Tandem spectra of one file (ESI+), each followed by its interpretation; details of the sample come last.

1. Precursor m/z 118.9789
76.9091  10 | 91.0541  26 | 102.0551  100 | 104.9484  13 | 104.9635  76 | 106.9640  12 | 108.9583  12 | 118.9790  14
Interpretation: No formula scored well. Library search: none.

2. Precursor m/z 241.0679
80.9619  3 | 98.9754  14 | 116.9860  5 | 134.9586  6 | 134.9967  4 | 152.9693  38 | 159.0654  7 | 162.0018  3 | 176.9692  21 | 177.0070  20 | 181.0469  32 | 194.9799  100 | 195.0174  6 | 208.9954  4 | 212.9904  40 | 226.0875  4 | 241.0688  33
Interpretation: The ion is C9H14NaO6+. Some main peaks are unassigned, so the spectrum may be mixed.

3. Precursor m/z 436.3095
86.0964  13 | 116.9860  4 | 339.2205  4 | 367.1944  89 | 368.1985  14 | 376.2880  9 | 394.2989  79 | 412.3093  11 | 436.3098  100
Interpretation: Losses from the precursor: C2H2O to 394.2989. By mass alone: 86.0964 C5H12N+. No formula scored well. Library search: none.

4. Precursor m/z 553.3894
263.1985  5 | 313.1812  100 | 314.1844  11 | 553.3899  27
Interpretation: Likely formula C30H58O5S ([M+Na]+, ion C30H58NaO5S+).
Assigned peaks: 263.1985 C15H28NaO2+; 313.1812 C15H30NaO3S+; 553.3899 precursor
Possible structures for C30H58O5S [M+Na]+ (probability): Didodecyl 3,3'-sulphinylbispropionate, CCCCCCCCCCCCOC(=O)CC[S+]([O-])CCC(=O)OCCCCCCCCCCCC (37%); something else (63%)

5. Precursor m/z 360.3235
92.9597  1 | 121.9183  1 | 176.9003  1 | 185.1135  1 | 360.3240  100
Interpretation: The ion is C22H43NNaO+. Another ion of the same compound would help confirm this.

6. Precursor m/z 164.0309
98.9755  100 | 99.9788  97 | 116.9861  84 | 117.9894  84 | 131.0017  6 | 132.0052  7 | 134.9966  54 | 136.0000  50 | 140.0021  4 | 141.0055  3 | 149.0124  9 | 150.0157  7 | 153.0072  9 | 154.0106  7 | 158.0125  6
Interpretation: Losses from the precursor: C2H4 to 136.0000, C2H6O to 117.9894. No formula scored well. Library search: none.

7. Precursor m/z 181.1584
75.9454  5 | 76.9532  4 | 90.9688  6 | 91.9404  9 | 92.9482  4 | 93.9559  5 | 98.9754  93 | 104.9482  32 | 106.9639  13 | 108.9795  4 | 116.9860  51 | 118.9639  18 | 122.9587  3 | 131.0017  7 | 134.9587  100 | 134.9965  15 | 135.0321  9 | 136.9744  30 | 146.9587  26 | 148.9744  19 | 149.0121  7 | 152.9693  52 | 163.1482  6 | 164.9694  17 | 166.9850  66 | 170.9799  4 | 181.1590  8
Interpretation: Best ion formula, uncertain: C12H21O+. Another ion of the same compound would help confirm this. Some main peaks are unassigned, so the spectrum may be mixed.

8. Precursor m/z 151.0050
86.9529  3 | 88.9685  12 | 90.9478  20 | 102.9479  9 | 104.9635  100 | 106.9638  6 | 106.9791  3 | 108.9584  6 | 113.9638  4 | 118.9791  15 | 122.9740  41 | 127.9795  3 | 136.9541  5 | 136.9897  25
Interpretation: Likely inorganic or metal-containing ion.

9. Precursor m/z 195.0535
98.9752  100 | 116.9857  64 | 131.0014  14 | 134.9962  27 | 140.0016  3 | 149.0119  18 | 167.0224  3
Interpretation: Likely calcium adduct ion: CaC5H15O5+.

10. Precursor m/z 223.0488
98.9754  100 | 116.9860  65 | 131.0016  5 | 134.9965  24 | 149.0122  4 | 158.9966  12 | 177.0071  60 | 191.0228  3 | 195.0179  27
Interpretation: Likely calcium adduct ion: CaC6H15O6+.

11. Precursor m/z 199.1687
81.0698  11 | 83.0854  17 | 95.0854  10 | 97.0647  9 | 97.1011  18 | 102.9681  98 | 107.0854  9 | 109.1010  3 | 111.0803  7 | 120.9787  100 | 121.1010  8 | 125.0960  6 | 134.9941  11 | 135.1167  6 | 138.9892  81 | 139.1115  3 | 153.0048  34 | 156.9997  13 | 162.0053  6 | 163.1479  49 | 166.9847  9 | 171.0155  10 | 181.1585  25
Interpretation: The ion is C12H23O2+. Some main peaks are unassigned, so the spectrum may be mixed.

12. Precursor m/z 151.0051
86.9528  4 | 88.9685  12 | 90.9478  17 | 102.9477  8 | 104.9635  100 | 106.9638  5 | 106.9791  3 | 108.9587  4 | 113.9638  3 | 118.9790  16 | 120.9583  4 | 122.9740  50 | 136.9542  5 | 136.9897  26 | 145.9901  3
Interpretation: Likely inorganic or metal-containing ion.

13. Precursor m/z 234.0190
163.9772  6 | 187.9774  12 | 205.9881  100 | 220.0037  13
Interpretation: Likely inorganic or metal-containing ion.

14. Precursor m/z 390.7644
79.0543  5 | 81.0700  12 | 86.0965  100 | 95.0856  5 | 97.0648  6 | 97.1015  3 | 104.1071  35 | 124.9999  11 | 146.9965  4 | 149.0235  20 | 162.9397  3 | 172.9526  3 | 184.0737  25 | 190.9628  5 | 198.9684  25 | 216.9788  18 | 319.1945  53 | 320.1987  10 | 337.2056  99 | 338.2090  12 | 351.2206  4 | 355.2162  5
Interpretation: By mass alone: 104.1071 C5H14NO+, 97.0648 C6H9O+, 95.0856 C7H11+, 86.0965 C5H12N+, 81.0700 C6H9+, 79.0543 C6H7+. Commonly read as 104.1071 (choline), though other structures fit. No formula scored well. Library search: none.

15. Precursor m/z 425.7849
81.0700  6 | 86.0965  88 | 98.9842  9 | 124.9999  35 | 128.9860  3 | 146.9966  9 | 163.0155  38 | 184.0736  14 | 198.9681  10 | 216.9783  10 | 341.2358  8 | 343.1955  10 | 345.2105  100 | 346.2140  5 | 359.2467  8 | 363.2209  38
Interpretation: By mass alone: 86.0965 C5H12N+, 81.0700 C6H9+. No formula scored well. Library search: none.

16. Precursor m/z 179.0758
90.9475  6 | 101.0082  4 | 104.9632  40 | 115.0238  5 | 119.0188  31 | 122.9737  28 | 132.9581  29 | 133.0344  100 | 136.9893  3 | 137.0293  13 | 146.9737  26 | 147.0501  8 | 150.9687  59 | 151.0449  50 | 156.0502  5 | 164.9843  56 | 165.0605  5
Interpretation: Losses from the precursor: C2H4 to 151.0449, C3H6 to 137.0293, C2H6O to 133.0344. No formula scored well. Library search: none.

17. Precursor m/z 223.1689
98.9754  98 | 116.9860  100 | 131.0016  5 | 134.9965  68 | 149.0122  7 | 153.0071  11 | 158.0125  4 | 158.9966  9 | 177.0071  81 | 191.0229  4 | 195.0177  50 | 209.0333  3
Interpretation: Best ion formula, uncertain: C14H23O2+. The call may need more than this one scan. Some main peaks are unassigned, so the spectrum may be mixed.

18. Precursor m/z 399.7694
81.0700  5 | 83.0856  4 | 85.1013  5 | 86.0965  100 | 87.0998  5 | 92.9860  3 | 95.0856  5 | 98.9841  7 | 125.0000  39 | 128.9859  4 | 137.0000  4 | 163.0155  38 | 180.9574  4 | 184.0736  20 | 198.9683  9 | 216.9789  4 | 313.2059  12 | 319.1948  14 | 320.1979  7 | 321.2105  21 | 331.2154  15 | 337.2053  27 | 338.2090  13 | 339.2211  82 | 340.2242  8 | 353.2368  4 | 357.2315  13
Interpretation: By mass alone: 95.0856 C7H11+, 86.0965 C5H12N+. No formula scored well. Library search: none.

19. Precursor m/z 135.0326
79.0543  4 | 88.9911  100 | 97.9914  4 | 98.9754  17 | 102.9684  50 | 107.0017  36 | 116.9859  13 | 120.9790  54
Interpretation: Likely calcium adduct ion: CaC3H11O3+.
